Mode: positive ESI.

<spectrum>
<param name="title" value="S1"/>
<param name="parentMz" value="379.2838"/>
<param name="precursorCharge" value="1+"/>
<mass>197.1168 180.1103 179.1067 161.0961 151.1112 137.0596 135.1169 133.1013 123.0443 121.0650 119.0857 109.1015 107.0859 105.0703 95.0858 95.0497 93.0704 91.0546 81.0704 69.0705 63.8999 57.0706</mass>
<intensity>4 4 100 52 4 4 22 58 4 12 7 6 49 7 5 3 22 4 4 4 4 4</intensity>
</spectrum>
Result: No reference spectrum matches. Formula: undetermined. By mass alone: 121.0650 C8H9O+, 119.0857 C9H11+, 109.1015 C8H13+, 107.0859 C8H11+, 105.0703 C8H9+, 95.0858 C7H11+, 93.0704 C7H9+. RT 7.7 min.

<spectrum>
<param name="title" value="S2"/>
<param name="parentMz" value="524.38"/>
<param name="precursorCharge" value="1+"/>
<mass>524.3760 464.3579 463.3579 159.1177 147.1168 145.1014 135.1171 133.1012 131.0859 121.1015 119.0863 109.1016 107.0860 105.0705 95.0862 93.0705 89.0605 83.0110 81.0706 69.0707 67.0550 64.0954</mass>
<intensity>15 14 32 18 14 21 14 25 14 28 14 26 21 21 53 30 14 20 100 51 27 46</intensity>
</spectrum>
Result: C32H52NaO4+; most likely C32H52O4 as [M+Na]+. No structure assigned. What was isolated is the M+1 isotope of that ion. Confidence 0.77. RT 7.8 min.

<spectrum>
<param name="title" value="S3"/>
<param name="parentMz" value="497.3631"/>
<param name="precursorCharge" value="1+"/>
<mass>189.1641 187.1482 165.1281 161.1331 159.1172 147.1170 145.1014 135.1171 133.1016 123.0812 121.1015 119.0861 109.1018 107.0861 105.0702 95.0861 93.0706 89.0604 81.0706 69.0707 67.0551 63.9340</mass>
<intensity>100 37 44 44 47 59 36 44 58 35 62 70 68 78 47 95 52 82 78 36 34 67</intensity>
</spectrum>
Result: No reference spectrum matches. Formula: undetermined. By mass alone: 165.1281 C11H17O+, 161.1331 C12H17+, 159.1172 C12H15+, 123.0812 C8H11O+, 119.0861 C9H11+, 109.1018 C8H13+, 107.0861 C8H11+, 105.0702 C8H9+, 95.0861 C7H11+, 93.0706 C7H9+, 89.0604 C4H9O2+, 81.0706 C6H9+, 69.0707 C5H9+, 67.0551 C5H7+. RT 7.7 min.

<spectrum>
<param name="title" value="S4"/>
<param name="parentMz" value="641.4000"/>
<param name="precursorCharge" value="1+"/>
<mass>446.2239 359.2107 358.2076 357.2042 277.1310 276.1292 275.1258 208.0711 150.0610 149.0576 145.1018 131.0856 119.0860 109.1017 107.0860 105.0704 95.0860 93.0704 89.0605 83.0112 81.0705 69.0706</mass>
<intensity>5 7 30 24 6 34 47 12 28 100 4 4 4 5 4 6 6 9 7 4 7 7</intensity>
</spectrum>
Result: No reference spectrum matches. Formula: undetermined. By mass alone: 105.0704 C8H9+, 95.0860 C7H11+, 93.0704 C7H9+, 89.0605 C4H9O2+, 81.0705 C6H9+, 69.0706 C5H9+. RT 7.7 min.

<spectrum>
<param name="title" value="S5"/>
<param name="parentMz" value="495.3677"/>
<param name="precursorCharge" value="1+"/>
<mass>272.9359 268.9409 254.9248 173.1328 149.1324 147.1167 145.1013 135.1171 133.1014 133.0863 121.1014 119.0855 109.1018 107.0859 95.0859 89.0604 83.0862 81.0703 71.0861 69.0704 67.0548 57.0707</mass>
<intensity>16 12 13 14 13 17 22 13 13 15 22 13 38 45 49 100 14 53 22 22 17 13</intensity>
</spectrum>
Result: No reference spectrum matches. Formula: undetermined. By mass alone: 173.1328 C13H17+, 149.1324 C11H17+, 119.0855 C9H11+, 109.1018 C8H13+, 107.0859 C8H11+, 95.0859 C7H11+, 89.0604 C4H9O2+, 83.0862 C6H11+, 81.0703 C6H9+, 71.0861 C5H11+, 69.0704 C5H9+, 67.0548 C5H7+, 57.0707 C4H9+. RT 7.7 min.

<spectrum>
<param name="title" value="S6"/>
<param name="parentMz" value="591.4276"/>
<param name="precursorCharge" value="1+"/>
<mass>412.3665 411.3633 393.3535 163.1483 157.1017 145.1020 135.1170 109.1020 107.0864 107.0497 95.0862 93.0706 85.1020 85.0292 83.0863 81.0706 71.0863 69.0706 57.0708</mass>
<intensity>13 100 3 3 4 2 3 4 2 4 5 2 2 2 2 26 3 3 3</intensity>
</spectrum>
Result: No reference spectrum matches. Formula: undetermined. By mass alone: 81.0706 C6H9+. RT 7.8 min.

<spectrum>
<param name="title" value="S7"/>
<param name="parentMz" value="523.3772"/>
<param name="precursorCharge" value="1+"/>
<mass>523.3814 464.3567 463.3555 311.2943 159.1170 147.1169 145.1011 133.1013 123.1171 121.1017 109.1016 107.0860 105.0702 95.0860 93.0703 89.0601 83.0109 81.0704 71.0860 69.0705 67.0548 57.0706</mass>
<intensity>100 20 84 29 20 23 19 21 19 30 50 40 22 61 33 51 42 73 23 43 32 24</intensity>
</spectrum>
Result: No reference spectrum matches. Formula: undetermined. By mass alone: 159.1170 C12H15+, 109.1016 C8H13+, 107.0860 C8H11+, 105.0702 C8H9+, 95.0860 C7H11+, 93.0703 C7H9+, 89.0601 C4H9O2+, 81.0704 C6H9+, 71.0860 C5H11+, 69.0705 C5H9+, 67.0548 C5H7+, 57.0706 C4H9+. RT 7.7 min.

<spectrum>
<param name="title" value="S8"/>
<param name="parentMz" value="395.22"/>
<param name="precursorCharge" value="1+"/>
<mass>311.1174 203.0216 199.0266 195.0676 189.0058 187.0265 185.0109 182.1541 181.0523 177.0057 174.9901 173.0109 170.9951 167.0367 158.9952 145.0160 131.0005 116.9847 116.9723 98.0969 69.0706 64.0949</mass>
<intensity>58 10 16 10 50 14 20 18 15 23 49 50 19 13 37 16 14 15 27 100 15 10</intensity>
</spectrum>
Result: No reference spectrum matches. Formula: undetermined. By mass alone: 98.0969 C6H12N+, 69.0706 C5H9+. RT 7.7 min.

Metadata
Sample origin: Euphorbiaceae
Acquired on: Q-Exactive Plus
Study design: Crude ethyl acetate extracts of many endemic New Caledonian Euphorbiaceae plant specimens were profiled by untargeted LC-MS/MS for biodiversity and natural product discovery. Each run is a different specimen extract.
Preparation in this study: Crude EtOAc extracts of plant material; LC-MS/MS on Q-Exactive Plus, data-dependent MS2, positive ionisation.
Sample: setting: New Caledonia; material: plant crude extract; method: Q-Exactive Plus, ddMS2, positive mode; extract: ethyl acetate
Project: New Caledonian Euphorbiaceae part2
Accession: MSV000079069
